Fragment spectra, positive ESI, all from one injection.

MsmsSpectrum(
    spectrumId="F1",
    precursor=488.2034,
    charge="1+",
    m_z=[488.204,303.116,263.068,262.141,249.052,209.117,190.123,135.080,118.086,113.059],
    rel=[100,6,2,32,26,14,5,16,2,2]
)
Low-mass fragments fit 135.080 C9H11O+, 118.086 C5H12NO2+. No confident formula. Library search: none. Retention time: 3.6 min.

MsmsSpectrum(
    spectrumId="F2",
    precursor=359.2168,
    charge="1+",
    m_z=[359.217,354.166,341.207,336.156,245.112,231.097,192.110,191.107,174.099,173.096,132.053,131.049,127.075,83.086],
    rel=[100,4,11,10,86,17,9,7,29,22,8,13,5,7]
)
Precursor loses H2O to 341.207. Tentative composition C17H31N2O6+. Estimated probability 0.53. Retention time: 4.8 min.

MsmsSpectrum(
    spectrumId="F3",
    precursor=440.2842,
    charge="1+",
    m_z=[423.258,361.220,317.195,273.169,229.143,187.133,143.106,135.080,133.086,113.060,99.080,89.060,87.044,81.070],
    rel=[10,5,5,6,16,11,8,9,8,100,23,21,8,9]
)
Precursor loses NH3 to 423.258. Tentative composition C20H42NO9+. Estimated probability 0.56. Retention time: 3.3 min.

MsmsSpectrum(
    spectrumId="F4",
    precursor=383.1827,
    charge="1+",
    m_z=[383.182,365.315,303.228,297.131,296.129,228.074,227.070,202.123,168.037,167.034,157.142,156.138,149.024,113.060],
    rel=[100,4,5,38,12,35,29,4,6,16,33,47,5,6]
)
Low-mass fragments fit 156.138 C9H18NO+, 113.060 C6H9O2+. No confident formula. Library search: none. Retention time: 3.4 min.

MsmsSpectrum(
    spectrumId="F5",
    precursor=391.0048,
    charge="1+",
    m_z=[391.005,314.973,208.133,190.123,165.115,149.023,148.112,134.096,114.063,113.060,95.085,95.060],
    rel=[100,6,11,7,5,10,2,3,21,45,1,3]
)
Low-mass fragments fit 134.096 C9H12N+, 113.060 C6H9O2+, 95.060 C5H7N2+. No confident formula. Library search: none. Retention time: 4.0 min.

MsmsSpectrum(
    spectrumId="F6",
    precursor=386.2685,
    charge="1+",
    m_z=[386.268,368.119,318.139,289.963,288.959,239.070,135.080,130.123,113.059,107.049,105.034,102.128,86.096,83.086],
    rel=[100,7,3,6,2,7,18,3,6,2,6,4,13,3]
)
Tentative composition C24H36NO3+. Estimated probability 0.66. Retention time: 3.3 min.
Structure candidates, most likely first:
  0.46 CCN(CC)CC#CC(C)(C)OC(=O)C(O)(c1ccccc1)C1CCCCC1 as [M+H]+
  0.03 CC[N+](CC)(CC)C(C)CC(O)(c1ccccc1)c1cc(OC)ccc1OC as [M]+
  0.51 other

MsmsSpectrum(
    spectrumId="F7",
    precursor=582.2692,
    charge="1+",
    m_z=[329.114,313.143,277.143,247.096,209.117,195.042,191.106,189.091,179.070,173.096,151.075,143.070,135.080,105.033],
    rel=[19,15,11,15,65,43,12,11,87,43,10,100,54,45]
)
Low-mass fragments fit 143.070 C7H11O3+, 135.080 C9H11O+. Ranked ion formulas (unconfirmed): C27H45NNaO9S+ 0.10. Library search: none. Retention time: 4.6 min.

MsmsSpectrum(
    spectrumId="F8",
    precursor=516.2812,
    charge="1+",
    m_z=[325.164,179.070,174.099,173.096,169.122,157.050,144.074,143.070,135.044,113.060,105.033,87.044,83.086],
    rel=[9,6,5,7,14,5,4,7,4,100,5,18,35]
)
Low-mass fragments fit 169.122 C10H17O2+, 143.070 C7H11O3+, 113.060 C6H9O2+, 87.044 C4H7O2+, 83.086 C6H11+. No confident formula. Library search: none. Retention time: 5.3 min.

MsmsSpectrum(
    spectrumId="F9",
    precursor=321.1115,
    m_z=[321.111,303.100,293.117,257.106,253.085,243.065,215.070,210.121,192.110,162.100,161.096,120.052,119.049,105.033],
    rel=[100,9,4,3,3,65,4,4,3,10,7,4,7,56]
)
Precursor loses H2O to 303.100, C6H6 to 243.065. C20H17O4+; most likely C20H16O4 as [M+H]+. No structure assigned. Estimated probability 0.87. Retention time: 3.6 min.

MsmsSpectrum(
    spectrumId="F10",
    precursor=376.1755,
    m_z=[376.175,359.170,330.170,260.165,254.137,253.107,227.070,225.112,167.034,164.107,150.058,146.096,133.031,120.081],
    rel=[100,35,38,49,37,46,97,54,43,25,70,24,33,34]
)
Precursor loses CH2O2 to 330.170. Main product ions: 260.165 C16H22NO2+, 253.107 C13H17O5+, 227.070 C14H11O3+, 225.112 C12H17O4+. Tentative composition C20H26NO6+. Estimated probability 0.88. Retention time: 2.9 min.

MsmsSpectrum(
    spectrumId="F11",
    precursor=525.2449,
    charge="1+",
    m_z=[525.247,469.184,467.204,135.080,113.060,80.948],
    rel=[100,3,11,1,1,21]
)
Precursor loses C4H8 to 469.184. Tentative composition C28H38NaO8+. Retention time: 4.0 min.

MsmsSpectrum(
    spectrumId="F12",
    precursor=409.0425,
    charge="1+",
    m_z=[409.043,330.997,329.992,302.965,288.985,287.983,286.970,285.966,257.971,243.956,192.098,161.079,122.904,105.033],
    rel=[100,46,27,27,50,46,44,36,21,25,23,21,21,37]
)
Precursor loses C6H6 to 330.997. No confident formula. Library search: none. Retention time: 3.0 min.

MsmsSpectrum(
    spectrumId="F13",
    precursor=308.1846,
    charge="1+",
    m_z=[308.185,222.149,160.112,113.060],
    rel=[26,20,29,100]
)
Tentative composition C17H26NO4+. Estimated probability 0.74. Retention time: 3.7 min.

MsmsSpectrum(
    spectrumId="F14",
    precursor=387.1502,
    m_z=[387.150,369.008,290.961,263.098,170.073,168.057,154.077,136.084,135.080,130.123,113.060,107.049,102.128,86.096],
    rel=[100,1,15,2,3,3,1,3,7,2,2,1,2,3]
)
Low-mass fragments fit 130.123 C7H16NO+, 113.060 C6H9O2+, 102.128 C6H16N+, 86.096 C5H12N+. Possible markers: 86.096 (leucine or isoleucine immonium). No confident formula. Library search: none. Retention time: 3.3 min.

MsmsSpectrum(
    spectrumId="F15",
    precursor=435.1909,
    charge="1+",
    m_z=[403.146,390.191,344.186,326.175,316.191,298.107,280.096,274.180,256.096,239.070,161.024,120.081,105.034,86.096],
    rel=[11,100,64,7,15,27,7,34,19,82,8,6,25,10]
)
Low-mass fragments fit 120.081 C8H10N+, 86.096 C5H12N+. No confident formula. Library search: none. Retention time: 2.9 min.

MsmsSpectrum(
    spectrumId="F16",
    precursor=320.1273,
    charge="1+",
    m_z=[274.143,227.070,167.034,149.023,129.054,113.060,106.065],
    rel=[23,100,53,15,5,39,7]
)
Low-mass fragments fit 113.060 C6H9O2+, 106.065 C7H8N+. Ranked ion formulas (unconfirmed): C12H22N3O5S+ 0.25. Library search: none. Retention time: 3.3 min.

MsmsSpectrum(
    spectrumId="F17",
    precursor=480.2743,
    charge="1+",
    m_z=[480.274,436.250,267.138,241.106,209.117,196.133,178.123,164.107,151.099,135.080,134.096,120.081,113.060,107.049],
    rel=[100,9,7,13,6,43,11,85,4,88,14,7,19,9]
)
Ranked ion formulas (unconfirmed): C29H38NO5+ 0.79. Top candidate: [M+H]+ of C29H37NO5. Under C29H38NO5+: main product ions: 164.107 C10H14NO+, 135.080 C9H11O+. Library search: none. Retention time: 3.4 min.

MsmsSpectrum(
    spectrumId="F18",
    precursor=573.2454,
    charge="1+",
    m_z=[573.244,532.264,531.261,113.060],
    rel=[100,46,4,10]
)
Low-mass fragments fit 113.060 C6H9O2+. Ranked ion formulas (unconfirmed): C29H42KO9+ 0.31. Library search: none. Retention time: 6.3 min.

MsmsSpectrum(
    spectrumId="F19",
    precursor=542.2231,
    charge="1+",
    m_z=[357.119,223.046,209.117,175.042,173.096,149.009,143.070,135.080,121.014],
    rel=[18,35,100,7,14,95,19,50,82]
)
Low-mass fragments fit 143.070 C7H11O3+, 135.080 C9H11O+. Ranked ion formulas (unconfirmed): C26H40NO7S2+ 0.40. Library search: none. Retention time: 4.6 min.

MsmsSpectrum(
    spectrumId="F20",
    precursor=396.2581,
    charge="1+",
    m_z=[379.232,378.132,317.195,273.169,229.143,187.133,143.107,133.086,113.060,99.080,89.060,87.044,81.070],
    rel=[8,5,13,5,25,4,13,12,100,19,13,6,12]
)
Tentative composition C18H38NO8+. Estimated probability 0.65. Retention time: 3.2 min.

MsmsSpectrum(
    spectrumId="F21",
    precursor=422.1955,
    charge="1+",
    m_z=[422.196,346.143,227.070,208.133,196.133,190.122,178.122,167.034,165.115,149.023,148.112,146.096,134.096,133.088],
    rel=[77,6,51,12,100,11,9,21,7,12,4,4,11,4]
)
Fragments: 227.070 C14H11O3+, 208.133 C12H18NO2+, 196.133 C11H18NO2+, 167.034 C8H7O4+. Tentative composition C25H28NO5+. Estimated probability 0.55. Retention time: 3.5 min.

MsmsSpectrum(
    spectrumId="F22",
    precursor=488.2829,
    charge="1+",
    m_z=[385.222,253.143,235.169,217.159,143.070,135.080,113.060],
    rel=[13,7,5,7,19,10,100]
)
Low-mass fragments fit 143.070 C7H11O3+, 113.060 C6H9O2+. Ranked ion formulas (unconfirmed): C24H42NO9+ 0.19. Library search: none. Retention time: 5.5 min.

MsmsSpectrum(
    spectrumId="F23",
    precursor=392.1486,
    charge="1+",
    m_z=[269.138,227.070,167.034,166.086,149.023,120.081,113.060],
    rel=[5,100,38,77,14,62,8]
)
Tentative composition C23H22NO5+. Estimated probability 0.74. Retention time: 3.2 min.

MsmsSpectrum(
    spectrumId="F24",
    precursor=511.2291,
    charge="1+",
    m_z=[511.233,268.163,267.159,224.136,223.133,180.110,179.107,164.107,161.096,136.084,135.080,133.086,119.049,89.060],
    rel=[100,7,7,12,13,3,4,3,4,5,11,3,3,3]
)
C27H36NaO8+; most likely C27H36O8 as [M+Na]+. No structure assigned. Likely class: Benzene and substituted derivatives. This ion alone may not settle the call. Estimated probability 0.87. Retention time: 3.9 min.

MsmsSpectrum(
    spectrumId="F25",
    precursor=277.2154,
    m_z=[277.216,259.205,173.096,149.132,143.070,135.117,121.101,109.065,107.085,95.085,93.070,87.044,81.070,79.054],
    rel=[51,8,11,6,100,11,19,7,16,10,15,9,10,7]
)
Ion formula C18H29O2+; adduct and structure open. Retention time: 4.3 min.

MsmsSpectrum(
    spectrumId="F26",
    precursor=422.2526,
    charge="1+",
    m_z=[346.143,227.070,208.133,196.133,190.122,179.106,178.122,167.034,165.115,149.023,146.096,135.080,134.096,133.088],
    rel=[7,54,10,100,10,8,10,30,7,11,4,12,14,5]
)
Fragments: 227.070 C14H11O3+, 196.133 C11H18NO2+. Tentative composition C23H36NO6+. Estimated probability 0.55. Retention time: 3.5 min.

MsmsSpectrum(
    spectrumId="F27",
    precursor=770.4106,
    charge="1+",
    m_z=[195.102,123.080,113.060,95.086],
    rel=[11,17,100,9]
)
Low-mass fragments fit 123.080 C8H11O+, 113.060 C6H9O2+, 95.086 C7H11+. No confident formula. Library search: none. Retention time: 6.6 min.

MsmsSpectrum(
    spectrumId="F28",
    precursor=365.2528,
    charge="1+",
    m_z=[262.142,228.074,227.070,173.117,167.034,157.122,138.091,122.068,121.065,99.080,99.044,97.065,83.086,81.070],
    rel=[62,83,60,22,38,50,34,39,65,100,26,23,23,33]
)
Tentative composition C18H37O7+. This ion alone may not settle the call. Estimated probability 0.57. Retention time: 3.1 min.

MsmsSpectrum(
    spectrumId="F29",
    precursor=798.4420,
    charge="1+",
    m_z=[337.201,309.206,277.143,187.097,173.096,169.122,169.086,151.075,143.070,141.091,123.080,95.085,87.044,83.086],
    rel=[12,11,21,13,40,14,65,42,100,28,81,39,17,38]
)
Low-mass fragments fit 169.122 C10H17O2+, 143.070 C7H11O3+, 123.080 C8H11O+, 95.085 C7H11+, 87.044 C4H7O2+, 83.086 C6H11+. No confident formula. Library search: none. Retention time: 6.4 min.

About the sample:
Source: Homo sapiens
MS platform: Q Exactive
Material: tooth powder
Clinical group: no disease reported
Extract: methanol-water (1:1)
Method: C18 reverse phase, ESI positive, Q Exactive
Title: phase2 1000 teeth
